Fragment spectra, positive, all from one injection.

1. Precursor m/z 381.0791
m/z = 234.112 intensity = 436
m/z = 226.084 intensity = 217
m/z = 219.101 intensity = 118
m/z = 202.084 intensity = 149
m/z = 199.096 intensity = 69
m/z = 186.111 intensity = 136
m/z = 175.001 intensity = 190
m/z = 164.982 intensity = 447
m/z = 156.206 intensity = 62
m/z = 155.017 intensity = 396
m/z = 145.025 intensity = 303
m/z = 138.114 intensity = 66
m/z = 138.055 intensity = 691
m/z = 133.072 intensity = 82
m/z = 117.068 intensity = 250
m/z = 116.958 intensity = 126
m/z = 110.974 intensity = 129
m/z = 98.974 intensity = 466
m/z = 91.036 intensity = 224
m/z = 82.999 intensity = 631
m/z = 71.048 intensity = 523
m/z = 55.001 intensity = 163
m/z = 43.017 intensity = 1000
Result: Fragments with one fitting formula: 138.055 C7H8NO2+, 43.017 C2H3O+. Elutes at 45 s.

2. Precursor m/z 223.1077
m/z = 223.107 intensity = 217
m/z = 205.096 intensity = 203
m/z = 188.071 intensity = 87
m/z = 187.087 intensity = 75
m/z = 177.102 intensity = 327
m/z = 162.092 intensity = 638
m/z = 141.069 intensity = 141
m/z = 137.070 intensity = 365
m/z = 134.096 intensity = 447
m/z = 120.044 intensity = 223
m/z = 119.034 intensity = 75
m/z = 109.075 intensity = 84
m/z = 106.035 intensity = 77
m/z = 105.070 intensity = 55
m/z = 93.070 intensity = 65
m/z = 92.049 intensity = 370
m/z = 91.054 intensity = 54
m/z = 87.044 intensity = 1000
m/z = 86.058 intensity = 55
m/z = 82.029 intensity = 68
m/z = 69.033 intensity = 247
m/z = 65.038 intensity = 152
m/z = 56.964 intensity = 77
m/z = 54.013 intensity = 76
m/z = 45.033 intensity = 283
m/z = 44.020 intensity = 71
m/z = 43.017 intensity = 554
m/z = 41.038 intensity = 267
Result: C11H15N2O3+; most likely C11H14N2O3 as [M+H]+. No structure assigned. Elutes at 45 s.
Peak assignments: 223.107 = C11H15N2O3+ precursor | 205.096 = C11H13N2O2+ (loss of H2O) | 188.071 = C11H10NO2+ (loss of H2O + NH3) | 187.087 = C11H11N2O+ (loss of 2 H2O) | 177.102 = C10H13N2O+ (loss of CH2O2) | 162.092 = C10H12NO+ (loss of CH3NO2) | 137.070 = C7H9N2O+ (loss of C4H6O2) | 134.096 = C9H12N+ (loss of C2H3NO3) | 120.044 = C7H6NO+ (loss of C4H9NO2) | 109.075 = C6H9N2+ (loss of C5H6O3) | 105.070 = C8H9+ (loss of C3H6N2O3) | 93.070 = C7H9+ (loss of C4H6N2O3) | 92.049 = C6H6N+ (loss of C5H9NO3) | 91.054 = C7H7+ (loss of C4H8N2O3) | 87.044 = C4H7O2+ (loss of C7H8N2O) | 82.029 = C4H4NO+ (loss of C7H11NO2) | 69.033 = C4H5O+ (loss of C7H10N2O2) | 65.038 = C5H5+ (loss of C6H10N2O3) | 45.033 = C2H5O+ (loss of C9H10N2O2) | 43.017 = C2H3O+ (loss of C9H12N2O2) | 41.038 = C3H5+ (loss of C8H10N2O3)

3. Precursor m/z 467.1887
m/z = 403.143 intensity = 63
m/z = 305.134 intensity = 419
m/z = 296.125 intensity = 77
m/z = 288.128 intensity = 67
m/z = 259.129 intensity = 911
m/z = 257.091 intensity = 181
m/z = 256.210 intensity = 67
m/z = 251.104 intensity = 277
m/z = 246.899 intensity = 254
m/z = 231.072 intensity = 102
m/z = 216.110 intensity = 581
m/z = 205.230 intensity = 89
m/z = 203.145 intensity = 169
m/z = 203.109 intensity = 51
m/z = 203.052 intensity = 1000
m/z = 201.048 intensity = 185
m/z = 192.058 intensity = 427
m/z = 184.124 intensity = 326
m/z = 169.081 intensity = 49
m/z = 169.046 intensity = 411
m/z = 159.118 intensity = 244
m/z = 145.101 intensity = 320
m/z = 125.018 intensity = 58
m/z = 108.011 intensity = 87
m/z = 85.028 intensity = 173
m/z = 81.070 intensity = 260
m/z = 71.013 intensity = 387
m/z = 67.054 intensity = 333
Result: Tentative composition C21H32NaO10+. Elutes at 47 s.
Peak assignments: 305.134 = C15H22NaO5+ (loss of C6H10O5) | 259.129 = C14H20NaO3+ | 231.072 = C6H15O9+ | 216.110 = C12H17NaO2+• | 203.052 = C6H12NaO6+ | 184.124 = C14H16+• | 169.046 = C6H10NaO4+ | 145.101 = C11H13+ | 85.028 = C4H5O2+ | 81.070 = C6H9+ | 71.013 = C3H3O2+ | 67.054 = C5H7+

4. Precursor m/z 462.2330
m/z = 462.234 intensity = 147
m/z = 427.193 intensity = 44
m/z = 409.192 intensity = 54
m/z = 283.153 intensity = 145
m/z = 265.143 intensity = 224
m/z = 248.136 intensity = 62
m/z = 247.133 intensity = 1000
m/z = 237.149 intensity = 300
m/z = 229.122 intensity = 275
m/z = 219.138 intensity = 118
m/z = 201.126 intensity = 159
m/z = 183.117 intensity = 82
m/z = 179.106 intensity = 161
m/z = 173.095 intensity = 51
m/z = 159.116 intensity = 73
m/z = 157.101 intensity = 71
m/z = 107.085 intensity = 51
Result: Tentative composition C21H36NO10+. Elutes at 48 s.
Peak assignments: 462.234 = C21H36NO10+ precursor | 427.193 = C21H31O9+ (loss of H2O + NH3) | 283.153 = C15H23O5+ (loss of C6H13NO5) | 265.143 = C15H21O4+ (loss of C6H15NO6) | 247.133 = C15H19O3+ | 237.149 = C14H21O3+ | 229.122 = C15H17O2+ | 219.138 = C14H19O2+ | 201.126 = C14H17O+ | 183.117 = C14H15+ | 179.106 = C11H15O2+ | 173.095 = C12H13O+ | 159.116 = C12H15+ | 157.101 = C12H13+ | 107.085 = C8H11+

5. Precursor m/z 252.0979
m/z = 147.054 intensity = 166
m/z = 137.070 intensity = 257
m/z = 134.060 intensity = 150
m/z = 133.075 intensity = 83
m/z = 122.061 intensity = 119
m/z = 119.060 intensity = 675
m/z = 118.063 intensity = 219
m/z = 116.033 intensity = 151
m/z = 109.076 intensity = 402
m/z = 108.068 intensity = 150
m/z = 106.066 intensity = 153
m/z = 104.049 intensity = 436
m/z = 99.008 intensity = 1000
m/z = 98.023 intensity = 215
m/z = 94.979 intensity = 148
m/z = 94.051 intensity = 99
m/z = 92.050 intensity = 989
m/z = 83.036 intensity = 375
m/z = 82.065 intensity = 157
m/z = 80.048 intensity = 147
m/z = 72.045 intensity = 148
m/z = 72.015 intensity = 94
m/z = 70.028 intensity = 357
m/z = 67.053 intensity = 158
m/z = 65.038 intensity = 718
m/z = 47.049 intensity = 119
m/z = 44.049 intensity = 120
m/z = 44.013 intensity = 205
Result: C11H14N3O4+; most likely C11H13N3O4 as [M+H]+. No structure assigned. Elutes at 52 s.
Peak assignments: 147.054 = C8H7N2O+ (loss of C3H7NO3) | 137.070 = C7H9N2O+ (loss of C4H5NO3) | 134.060 = C8H8NO+ (loss of C3H6N2O3) | 133.075 = C8H9N2+ (loss of C3H5NO4) | 122.061 = C7H8NO+ (loss of C4H6N2O3) | 119.060 = C7H7N2+ (loss of C4H7NO4) | 116.033 = C4H6NO3+ (loss of C7H8N2O) | 109.076 = C6H9N2+ (loss of C5H5NO4) | 108.068 = C6H8N2+• | 104.049 = C7H6N+ (loss of C4H8N2O4) | 99.008 = C4H3O3+ (loss of C7H11N3O) | 98.023 = C4H4NO2+ (loss of C7H10N2O2) | 92.050 = C6H6N+ (loss of C5H8N2O4) | 82.065 = C5H8N+ (loss of C6H6N2O4) | 72.045 = C3H6NO+ (loss of C8H8N2O3) | 70.028 = C3H4NO+ (loss of C8H10N2O3) | 67.053 = C5H7+ (loss of C6H7N3O4) | 65.038 = C5H5+ (loss of C6H9N3O4) | 47.049 = C2H7O+ | 44.049 = C2H6N+ | 44.013 = CH2NO+

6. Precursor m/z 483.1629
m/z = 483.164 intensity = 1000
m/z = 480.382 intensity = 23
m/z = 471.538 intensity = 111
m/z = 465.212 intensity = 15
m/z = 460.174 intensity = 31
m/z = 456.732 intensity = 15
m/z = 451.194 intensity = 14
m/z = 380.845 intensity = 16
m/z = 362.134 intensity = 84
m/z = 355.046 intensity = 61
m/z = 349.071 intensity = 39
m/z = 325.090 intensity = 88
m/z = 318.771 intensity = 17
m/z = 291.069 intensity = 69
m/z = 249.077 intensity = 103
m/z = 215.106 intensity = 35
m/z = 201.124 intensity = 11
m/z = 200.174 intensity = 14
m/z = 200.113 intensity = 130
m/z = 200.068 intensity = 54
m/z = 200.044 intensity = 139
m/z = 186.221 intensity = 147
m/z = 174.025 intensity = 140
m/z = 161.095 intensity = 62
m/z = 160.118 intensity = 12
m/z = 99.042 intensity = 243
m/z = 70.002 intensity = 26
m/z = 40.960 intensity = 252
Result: Tentative composition C21H32KO10+. Another ion of the same compound would help confirm this. Elutes at 55 s.

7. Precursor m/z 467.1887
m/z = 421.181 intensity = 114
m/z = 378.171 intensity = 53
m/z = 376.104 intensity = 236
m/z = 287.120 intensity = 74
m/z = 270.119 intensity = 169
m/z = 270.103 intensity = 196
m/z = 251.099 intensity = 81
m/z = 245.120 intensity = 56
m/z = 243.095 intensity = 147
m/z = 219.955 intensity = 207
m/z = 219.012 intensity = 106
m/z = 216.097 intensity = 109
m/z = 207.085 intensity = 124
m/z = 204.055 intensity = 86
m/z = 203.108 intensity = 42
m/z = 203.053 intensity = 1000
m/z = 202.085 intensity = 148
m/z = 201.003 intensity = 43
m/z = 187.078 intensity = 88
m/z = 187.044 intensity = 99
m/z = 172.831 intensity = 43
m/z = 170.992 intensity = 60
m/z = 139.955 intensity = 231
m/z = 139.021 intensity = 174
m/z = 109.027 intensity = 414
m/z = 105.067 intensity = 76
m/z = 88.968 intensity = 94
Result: Tentative composition C21H32NaO10+. This scan alone may not settle the call. Elutes at 56 s.
Peak assignments: 421.181 = C20H30NaO8+ (loss of CH2O2) | 219.012 = C7H7O8+ | 207.085 = C8H15O6+ | 201.003 = C7H5O7+ | 187.044 = C4H11O8+ | 109.027 = C4H6NaO2+

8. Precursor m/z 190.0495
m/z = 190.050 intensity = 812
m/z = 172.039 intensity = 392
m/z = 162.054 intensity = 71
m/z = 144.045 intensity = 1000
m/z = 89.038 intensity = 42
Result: Likely Kynurenic acid, O=C(O)c1cc(=O)c2ccccc2[nH]1 (C10H7NO3, [M+H]+). Elutes at 57 s.
Ranked candidates for C10H7NO3 [M+H]+: Kynurenic acid, O=C(O)c1cc(=O)c2ccccc2[nH]1 0.78 | 8-hydroxy-2-quinolinecarboxylic acid, O=C(O)c1ccc2cccc(O)c2n1 0.04 | something else 0.18
Peak assignments: 190.050 = C10H8NO3+ precursor | 172.039 = C10H6NO2+ (loss of H2O) | 162.054 = C9H8NO2+ (loss of CO) | 144.045 = C9H6NO+ (loss of CH2O2) | 89.038 = C7H5+ (loss of C3H3NO3)

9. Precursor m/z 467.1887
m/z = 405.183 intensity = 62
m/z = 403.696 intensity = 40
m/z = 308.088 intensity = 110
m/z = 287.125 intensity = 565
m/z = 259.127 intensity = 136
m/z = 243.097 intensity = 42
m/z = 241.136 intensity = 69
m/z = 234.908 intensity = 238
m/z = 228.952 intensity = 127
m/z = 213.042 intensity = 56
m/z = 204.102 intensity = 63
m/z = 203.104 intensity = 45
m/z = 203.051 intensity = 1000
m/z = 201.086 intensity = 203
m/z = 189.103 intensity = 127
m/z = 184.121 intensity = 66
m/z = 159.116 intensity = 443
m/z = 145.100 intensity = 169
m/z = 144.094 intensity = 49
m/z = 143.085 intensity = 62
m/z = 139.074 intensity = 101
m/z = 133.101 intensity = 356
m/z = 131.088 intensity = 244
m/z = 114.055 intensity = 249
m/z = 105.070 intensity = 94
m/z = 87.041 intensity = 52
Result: Tentative composition C21H32NaO10+. Elutes at 61 s.
Peak assignments: 308.088 = C13H17NaO7+• | 287.125 = C15H20NaO4+ (loss of C6H12O6) | 243.097 = C13H16NaO3+ | 203.051 = C6H12NaO6+ | 159.116 = C12H15+ | 145.100 = C11H13+ | 143.085 = C11H11+ | 139.074 = C8H11O2+ | 133.101 = C10H13+ | 105.070 = C8H9+

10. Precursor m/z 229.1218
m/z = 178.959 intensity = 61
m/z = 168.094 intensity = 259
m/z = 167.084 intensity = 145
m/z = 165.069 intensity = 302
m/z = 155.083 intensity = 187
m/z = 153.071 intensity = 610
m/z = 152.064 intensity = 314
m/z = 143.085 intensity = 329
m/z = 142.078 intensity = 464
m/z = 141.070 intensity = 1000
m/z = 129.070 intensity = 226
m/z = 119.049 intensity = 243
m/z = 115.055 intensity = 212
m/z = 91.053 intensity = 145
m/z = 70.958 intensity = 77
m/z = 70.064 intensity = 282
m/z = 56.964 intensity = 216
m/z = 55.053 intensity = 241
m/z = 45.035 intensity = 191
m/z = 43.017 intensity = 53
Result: Fragments with one fitting formula: 143.085 C11H11+, 141.070 C11H9+, 129.070 C10H9+, 91.053 C7H7+, 70.064 C4H8N+, 43.017 C2H3O+. Commonly read as 70.064 (proline immonium), though other structures fit. Elutes at 63 s.

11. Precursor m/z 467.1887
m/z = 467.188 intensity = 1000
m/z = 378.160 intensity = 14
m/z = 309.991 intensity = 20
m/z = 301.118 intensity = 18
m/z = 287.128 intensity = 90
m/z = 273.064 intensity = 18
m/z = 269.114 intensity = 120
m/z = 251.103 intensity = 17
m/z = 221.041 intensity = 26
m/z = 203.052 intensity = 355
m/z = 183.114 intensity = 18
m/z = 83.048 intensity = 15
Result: C21H32NaO10+; most likely C21H32O10 as [M+Na]+. No structure assigned. Elutes at 63 s.
Peak assignments: 467.188 = C21H32NaO10+ precursor | 269.114 = C15H18NaO3+ (loss of C6H14O7) | 221.041 = C9H10NaO5+ | 203.052 = C6H12NaO6+ | 83.048 = C5H7O+

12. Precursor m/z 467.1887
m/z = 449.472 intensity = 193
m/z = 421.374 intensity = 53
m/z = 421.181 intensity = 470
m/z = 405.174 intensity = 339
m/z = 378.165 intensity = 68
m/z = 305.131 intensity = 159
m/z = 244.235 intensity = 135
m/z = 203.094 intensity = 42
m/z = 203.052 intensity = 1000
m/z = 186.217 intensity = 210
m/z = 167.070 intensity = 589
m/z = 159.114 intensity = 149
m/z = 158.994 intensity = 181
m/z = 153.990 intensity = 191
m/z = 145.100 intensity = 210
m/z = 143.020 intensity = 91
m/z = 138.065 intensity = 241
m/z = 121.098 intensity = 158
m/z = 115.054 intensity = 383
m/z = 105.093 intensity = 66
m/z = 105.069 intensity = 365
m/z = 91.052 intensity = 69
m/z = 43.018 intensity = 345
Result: Tentative composition C21H32NaO10+. Elutes at 64 s.
Peak assignments: 421.181 = C20H30NaO8+ (loss of CH2O2) | 203.052 = C6H12NaO6+ | 167.070 = C9H11O3+ | 145.100 = C11H13+ | 115.054 = C9H7+ | 105.069 = C8H9+ | 43.018 = C2H3O+

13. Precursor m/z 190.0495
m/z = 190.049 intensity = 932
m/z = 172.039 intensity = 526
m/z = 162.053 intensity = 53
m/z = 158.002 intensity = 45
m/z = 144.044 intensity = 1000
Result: Likely Kynurenic acid, O=C(O)c1cc(=O)c2ccccc2[nH]1 (C10H7NO3, [M+H]+). Elutes at 64 s.
Ranked candidates for C10H7NO3 [M+H]+: Kynurenic acid, O=C(O)c1cc(=O)c2ccccc2[nH]1 0.78 | 8-hydroxy-2-quinolinecarboxylic acid, O=C(O)c1ccc2cccc(O)c2n1 0.04 | something else 0.18
Peak assignments: 190.049 = C10H8NO3+ precursor | 172.039 = C10H6NO2+ (loss of H2O) | 162.053 = C9H8NO2+ (loss of CO) | 144.044 = C9H6NO+ (loss of CH2O2)

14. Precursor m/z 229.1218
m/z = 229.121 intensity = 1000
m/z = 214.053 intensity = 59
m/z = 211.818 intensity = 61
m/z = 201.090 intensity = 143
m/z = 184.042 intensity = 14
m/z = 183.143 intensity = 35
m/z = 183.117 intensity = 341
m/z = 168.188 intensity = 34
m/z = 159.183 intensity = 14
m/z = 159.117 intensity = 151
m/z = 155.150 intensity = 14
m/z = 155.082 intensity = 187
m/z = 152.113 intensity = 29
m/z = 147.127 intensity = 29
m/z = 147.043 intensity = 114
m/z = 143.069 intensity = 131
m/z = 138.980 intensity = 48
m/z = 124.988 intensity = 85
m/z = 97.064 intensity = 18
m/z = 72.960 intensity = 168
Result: C15H17O2+; most likely C15H16O2 as [M+H]+. No structure assigned. Elutes at 65 s.

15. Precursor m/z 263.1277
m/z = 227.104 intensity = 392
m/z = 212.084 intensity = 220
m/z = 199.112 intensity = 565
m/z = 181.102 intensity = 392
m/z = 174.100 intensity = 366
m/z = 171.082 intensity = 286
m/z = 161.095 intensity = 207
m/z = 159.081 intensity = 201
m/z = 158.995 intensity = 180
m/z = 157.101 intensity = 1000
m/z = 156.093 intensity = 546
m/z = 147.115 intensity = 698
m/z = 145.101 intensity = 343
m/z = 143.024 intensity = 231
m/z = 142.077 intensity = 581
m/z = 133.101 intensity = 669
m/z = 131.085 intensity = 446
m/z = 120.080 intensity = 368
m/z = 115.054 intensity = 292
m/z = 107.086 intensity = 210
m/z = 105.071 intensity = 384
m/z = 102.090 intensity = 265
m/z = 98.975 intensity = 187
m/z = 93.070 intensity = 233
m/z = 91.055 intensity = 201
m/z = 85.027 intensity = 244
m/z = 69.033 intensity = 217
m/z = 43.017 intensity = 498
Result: Neutral losses: CH2O2 + H2O to 199.112, C5H8O4 to 131.085. Fragments with one fitting formula: 157.101 C12H13+, 145.101 C11H13+, 133.101 C10H13+, 131.085 C10H11+, 120.080 C8H10N+, 115.054 C9H7+, 107.086 C8H11+, 93.070 C7H9+, 91.055 C7H7+, 43.017 C2H3O+. Commonly read as 120.080 (phenylalanine immonium), 91.055 (benzyl or tropylium), though other structures fit. Elutes at 67 s.

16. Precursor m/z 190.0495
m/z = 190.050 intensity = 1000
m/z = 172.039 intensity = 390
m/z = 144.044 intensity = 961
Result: C10H8NO3+; most likely C10H7NO3 as [M+H]+. No structure assigned. This scan alone may not settle the call. Elutes at 68 s.
Ranked candidates for C10H7NO3 [M+H]+: Kynurenic acid, O=C(O)c1cc(=O)c2ccccc2[nH]1 0.27 | something else 0.73
Peak assignments: 190.050 = C10H8NO3+ precursor | 172.039 = C10H6NO2+ (loss of H2O) | 144.044 = C9H6NO+ (loss of CH2O2)

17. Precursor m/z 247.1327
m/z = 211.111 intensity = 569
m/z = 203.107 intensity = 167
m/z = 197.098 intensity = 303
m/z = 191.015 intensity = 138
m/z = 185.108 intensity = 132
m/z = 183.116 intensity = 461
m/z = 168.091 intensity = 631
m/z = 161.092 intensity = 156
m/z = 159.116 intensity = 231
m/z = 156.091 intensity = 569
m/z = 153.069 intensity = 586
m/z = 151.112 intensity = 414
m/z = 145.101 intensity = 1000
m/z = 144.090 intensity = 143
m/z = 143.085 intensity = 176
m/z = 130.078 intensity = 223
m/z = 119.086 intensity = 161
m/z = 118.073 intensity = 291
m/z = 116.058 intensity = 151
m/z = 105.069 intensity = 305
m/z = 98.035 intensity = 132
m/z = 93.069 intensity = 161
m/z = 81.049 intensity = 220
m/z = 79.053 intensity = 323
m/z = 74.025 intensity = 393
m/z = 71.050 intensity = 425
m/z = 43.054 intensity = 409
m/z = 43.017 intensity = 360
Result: C15H19O3+; most likely C15H18O3 as [M+H]+. No structure assigned. Elutes at 69 s.
Ranked candidates for C15H18O3 [M+H]+: Arglabin, C=C1C(=O)OC2C1CCC1(C)OC13CC=C(C)C23 0.05 | C=C1C(=O)OC2C1CCC(=C)C1CC(=O)C(C)C12 0.04 | 8-Epi-Xanthatine, C=C1C(=O)OC2CC(C)C(C=CC(C)=O)=CCC12 0.04 | something else 0.87
Peak assignments: 211.111 = C15H15O+ (loss of 2 H2O) | 203.107 = C13H15O2+ (loss of C2H4O) | 183.116 = C14H15+ (loss of CH2O2 + H2O) | 159.116 = C12H15+ (loss of C3H4O3) | 153.069 = C12H9+ (loss of C3H10O3) | 151.112 = C10H15O+ (loss of C5H4O2) | 145.101 = C11H13+ (loss of C4H6O3) | 143.085 = C11H11+ (loss of C4H8O3) | 130.078 = C10H10+• | 119.086 = C9H11+ (loss of C6H8O3) | 105.069 = C8H9+ (loss of C7H10O3) | 93.069 = C7H9+ (loss of C8H10O3) | 79.053 = C6H7+ (loss of C9H12O3) | 43.054 = C3H7+ | 43.017 = C2H3O+

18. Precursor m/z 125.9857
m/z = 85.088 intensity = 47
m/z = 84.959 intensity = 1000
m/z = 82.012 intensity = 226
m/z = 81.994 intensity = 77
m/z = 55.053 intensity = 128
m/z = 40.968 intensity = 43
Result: Likely inorganic or metal-containing ion. This scan alone may not settle the call. Elutes at 69 s.

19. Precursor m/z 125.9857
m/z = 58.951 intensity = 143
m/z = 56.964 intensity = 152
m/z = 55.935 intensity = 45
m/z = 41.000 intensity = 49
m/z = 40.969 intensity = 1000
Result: Likely inorganic or metal-containing ion. This scan alone may not settle the call. Elutes at 69 s.

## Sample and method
Source: Thapsia garganica
Preparation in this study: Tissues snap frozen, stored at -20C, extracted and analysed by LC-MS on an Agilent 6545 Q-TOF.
Study: Thapsia Chemical Defense
Tags: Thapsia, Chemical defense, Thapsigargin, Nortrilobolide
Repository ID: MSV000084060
